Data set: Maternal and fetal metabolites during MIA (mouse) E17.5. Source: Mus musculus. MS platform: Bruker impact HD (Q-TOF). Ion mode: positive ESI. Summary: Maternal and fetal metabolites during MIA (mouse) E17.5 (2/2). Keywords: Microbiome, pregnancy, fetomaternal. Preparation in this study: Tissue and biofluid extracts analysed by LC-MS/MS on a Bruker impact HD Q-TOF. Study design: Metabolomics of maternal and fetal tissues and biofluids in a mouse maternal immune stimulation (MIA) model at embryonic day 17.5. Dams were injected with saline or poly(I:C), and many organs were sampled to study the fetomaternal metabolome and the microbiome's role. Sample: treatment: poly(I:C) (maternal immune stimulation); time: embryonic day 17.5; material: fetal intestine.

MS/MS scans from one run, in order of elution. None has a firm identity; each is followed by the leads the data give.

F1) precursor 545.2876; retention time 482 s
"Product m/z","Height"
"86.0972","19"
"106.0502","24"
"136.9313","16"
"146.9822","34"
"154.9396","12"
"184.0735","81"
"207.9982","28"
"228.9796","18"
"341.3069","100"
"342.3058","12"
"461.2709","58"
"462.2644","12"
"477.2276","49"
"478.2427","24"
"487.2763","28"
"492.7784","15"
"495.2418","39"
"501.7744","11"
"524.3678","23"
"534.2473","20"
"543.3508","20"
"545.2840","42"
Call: Low-mass fragments fit 106.0502 C3H8NO3+, 86.0972 C5H12N+. No confident formula. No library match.

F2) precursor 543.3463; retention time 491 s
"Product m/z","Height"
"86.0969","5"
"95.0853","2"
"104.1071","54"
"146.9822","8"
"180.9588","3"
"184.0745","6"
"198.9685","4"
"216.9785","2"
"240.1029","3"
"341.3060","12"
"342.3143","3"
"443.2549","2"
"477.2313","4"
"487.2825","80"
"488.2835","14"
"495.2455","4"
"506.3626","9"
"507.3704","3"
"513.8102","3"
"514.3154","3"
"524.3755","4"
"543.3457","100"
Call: Losses from the precursor: C4H8 to 487.2825. Low-mass fragments fit 104.1071 C5H14NO+, 86.0969 C5H12N+. Possible markers: 104.1071 (choline). No confident formula. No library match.

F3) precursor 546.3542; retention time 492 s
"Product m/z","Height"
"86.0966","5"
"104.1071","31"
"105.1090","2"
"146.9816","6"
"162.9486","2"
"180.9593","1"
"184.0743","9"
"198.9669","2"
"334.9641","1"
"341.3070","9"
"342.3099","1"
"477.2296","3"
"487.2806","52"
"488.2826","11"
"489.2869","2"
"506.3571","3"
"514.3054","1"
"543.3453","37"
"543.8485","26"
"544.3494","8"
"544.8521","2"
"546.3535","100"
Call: Probably LPC 18:0, C26H54NO7P, as [M+Na]+. (p = 0.86).
Peaks: m/z 86.0966 C5H12N+; m/z 104.1071 C5H14NO+; m/z 146.9816 C2H5NaO4P+; m/z 341.3070 C21H41O3+; m/z 487.2806 C23H45NaO7P+ (loss of C3H9N); m/z 546.3535 C26H54NNaO7P+ (precursor)

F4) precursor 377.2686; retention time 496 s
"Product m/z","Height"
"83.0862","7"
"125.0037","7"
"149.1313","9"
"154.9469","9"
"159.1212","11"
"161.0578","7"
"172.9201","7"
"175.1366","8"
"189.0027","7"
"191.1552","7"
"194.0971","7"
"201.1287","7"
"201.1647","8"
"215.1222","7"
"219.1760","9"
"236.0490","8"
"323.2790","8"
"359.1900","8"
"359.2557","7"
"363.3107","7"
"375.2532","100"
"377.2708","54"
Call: Ion formula probably C23H37O4+.

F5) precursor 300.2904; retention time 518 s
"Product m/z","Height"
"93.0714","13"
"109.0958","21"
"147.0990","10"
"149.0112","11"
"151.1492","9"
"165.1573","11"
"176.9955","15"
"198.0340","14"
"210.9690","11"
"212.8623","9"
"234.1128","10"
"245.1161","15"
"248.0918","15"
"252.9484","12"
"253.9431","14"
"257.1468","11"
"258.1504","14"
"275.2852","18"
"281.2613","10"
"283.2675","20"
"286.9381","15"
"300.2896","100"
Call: Ion formula probably C18H38NO2+. Some main peaks are unassigned, so the spectrum may be mixed.

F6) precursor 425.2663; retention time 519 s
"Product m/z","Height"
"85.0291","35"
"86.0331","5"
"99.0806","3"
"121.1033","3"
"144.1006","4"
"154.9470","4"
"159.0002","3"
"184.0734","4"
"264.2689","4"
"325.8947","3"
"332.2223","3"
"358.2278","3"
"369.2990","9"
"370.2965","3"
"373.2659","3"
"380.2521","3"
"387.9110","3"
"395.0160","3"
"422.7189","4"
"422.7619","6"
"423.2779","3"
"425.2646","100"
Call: Ion formula probably C25H38NaO4+. Another ion of the same compound would help confirm this. (p = 0.81).
Peaks: m/z 85.0291 C4H5O2+; m/z 99.0806 C6H11O+; m/z 184.0734 C9H12O4+•; m/z 425.2646 C25H38NaO4+ (precursor)

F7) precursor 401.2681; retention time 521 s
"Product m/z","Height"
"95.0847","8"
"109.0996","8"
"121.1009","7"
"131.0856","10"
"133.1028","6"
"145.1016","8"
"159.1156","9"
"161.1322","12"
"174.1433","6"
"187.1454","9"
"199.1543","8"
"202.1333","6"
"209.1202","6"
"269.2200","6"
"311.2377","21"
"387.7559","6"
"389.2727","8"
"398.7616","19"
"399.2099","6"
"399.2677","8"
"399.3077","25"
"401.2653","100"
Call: Ion formula probably C23H38NaO4+. Another ion of the same compound would help confirm this.

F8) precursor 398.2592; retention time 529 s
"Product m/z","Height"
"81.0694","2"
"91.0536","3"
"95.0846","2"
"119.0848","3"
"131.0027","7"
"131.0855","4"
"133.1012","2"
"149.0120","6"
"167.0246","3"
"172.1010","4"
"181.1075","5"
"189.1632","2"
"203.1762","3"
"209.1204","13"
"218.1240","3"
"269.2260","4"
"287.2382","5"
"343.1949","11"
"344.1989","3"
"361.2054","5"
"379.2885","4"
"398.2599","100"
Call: Low-mass fragments fit 133.1012 C10H13+, 131.0855 C10H11+, 91.0536 C7H7+, 81.0694 C6H9+. Possible markers: 91.0536 (benzyl or tropylium). No confident formula. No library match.

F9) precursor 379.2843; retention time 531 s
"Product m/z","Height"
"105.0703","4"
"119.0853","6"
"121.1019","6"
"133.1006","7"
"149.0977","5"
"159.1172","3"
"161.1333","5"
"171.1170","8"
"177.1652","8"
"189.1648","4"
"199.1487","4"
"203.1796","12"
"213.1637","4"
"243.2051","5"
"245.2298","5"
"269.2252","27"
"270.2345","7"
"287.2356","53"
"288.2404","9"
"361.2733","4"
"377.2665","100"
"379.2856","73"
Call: Ion formula C23H39O4+; adduct and structure open.

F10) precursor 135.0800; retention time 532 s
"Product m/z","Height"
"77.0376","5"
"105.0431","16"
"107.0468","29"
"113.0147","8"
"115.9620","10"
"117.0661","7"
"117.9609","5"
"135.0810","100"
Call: Ion formula probably C9H11O+. A better scan would help confirm this.

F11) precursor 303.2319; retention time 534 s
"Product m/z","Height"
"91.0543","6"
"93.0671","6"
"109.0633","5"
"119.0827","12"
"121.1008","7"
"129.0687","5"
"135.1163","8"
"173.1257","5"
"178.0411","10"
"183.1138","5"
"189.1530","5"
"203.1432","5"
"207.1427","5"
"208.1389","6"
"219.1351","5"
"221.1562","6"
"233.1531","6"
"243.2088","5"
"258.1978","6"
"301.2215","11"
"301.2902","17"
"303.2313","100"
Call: Ion formula probably C20H31O2+.

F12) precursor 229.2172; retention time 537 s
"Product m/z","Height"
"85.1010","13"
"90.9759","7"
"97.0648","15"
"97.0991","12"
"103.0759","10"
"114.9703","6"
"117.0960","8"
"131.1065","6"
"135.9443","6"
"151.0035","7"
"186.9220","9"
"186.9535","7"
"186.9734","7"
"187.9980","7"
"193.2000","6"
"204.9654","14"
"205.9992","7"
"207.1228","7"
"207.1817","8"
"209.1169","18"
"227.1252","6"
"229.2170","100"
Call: Ion formula probably C14H29O2+.

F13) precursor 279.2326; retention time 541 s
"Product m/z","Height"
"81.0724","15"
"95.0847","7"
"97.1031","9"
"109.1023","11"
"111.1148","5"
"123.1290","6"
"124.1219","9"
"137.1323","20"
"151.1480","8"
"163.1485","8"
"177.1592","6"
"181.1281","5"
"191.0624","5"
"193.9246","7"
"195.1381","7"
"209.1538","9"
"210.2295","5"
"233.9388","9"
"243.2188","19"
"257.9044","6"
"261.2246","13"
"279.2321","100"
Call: Ion formula C18H31O2+; adduct and structure open.

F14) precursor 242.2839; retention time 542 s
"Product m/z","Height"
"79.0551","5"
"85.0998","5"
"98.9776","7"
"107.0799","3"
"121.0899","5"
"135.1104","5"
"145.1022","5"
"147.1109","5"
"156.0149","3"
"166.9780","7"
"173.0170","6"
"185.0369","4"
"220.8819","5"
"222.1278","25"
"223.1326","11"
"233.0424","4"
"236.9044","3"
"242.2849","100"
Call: Ion formula probably C16H36N+. A better scan would help confirm this.

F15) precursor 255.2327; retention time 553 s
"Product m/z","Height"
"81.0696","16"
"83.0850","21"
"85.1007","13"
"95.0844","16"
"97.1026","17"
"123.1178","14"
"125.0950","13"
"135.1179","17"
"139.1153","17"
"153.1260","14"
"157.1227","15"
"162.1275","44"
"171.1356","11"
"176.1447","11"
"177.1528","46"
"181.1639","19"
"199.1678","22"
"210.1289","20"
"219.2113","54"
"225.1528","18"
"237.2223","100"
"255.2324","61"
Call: Ion formula C16H31O2+; adduct and structure open. A better scan would help confirm this.

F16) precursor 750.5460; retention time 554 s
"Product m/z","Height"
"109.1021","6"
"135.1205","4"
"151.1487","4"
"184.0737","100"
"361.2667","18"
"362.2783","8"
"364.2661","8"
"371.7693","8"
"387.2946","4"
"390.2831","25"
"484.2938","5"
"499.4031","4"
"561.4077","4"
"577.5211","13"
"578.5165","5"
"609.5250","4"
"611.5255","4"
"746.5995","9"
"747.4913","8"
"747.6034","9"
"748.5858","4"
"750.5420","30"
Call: Ion formula probably C43H77NO7P+. Class: Glycerophospholipids. (p = 0.64).
Peaks: m/z 109.1021 C8H13+; m/z 184.0737 C5H15NO4P+; m/z 364.2661 C25H34NO+; m/z 561.4077 C34H58O4P+; m/z 577.5211 C37H69O4+; m/z 578.5165 C36H68NO4+; m/z 609.5250 C41H69O3+; m/z 750.5420 C43H77NO7P+ (precursor)

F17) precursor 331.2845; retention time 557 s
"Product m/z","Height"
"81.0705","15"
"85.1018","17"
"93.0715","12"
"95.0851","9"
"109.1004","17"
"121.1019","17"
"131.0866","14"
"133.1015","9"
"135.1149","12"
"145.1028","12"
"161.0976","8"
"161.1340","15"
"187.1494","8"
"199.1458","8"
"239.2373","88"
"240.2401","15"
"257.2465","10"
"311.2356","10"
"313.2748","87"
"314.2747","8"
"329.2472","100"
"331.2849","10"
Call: Ion formula C19H39O4+; adduct and structure open. Class: Glycerolipids. (p = 1.00).
Peaks: m/z 81.0705 C6H9+; m/z 85.1018 C6H13+; m/z 95.0851 C7H11+; m/z 109.1004 C8H13+; m/z 121.1019 C9H13+; m/z 131.0866 C10H11+; m/z 133.1015 C10H13+; m/z 239.2373 C16H31O+ (loss of C3H8O3); m/z 257.2465 C16H33O2+ (loss of C3H6O2); m/z 313.2748 C19H37O3+ (loss of H2O); m/z 331.2849 C19H39O4+ (precursor)

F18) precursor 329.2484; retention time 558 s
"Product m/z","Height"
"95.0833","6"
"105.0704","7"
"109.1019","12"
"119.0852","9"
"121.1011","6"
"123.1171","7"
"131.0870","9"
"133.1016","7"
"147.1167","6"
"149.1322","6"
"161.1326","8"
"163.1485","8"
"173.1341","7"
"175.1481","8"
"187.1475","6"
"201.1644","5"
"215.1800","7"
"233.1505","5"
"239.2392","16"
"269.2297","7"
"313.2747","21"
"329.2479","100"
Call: Ion formula C22H33O2+; adduct and structure open. (p = 1.00).
Peaks: m/z 105.0704 C8H9+; m/z 109.1019 C8H13+; m/z 119.0852 C9H11+; m/z 121.1011 C9H13+; m/z 123.1171 C9H15+; m/z 133.1016 C10H13+; m/z 147.1167 C11H15+; m/z 149.1322 C11H17+; m/z 161.1326 C12H17+; m/z 163.1485 C12H19+; m/z 175.1481 C13H19+; m/z 187.1475 C14H19+; m/z 201.1644 C15H21+; m/z 215.1800 C16H23+; m/z 329.2479 C22H33O2+ (precursor)

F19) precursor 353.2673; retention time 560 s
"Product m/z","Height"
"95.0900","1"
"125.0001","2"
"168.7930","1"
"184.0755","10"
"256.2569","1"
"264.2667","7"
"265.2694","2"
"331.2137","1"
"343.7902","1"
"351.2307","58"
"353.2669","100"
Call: Ion formula C19H38NaO4+; adduct and structure open. Another ion of the same compound would help confirm this.

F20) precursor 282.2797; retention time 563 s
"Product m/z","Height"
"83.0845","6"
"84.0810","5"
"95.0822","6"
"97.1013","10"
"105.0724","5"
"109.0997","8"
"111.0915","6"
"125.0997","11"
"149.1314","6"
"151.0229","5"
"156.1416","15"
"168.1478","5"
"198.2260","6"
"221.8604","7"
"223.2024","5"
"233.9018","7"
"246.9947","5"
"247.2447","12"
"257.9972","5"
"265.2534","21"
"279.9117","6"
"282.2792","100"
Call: Ion formula C18H36NO+; adduct and structure open.

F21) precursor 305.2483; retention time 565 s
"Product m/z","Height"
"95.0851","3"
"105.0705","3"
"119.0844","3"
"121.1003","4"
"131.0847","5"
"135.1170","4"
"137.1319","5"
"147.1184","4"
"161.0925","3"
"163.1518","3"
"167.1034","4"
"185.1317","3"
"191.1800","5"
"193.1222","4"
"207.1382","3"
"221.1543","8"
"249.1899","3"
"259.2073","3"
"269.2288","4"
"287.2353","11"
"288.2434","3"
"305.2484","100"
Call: Ion formula C20H33O2+; adduct and structure open. (p = 1.00).
Peaks: m/z 95.0851 C7H11+; m/z 105.0705 C8H9+; m/z 121.1003 C9H13+; m/z 131.0847 C10H11+; m/z 135.1170 C10H15+; m/z 137.1319 C10H17+; m/z 191.1800 C14H23+; m/z 193.1222 C12H17O2+; m/z 207.1382 C13H19O2+ (loss of C7H14); m/z 221.1543 C14H21O2+ (loss of C6H12); m/z 259.2073 C18H27O+ (loss of C2H6O); m/z 288.2434 C20H32O+•; m/z 305.2484 C20H33O2+ (precursor)

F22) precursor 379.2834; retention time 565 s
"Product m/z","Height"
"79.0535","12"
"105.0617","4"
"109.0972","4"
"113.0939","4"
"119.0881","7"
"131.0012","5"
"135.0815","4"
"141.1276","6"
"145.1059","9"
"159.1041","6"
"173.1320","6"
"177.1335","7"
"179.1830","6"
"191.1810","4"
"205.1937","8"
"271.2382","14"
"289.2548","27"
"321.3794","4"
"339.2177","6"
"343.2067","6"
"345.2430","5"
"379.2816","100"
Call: Low-mass fragments fit 135.0815 C9H11O+. No confident formula. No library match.
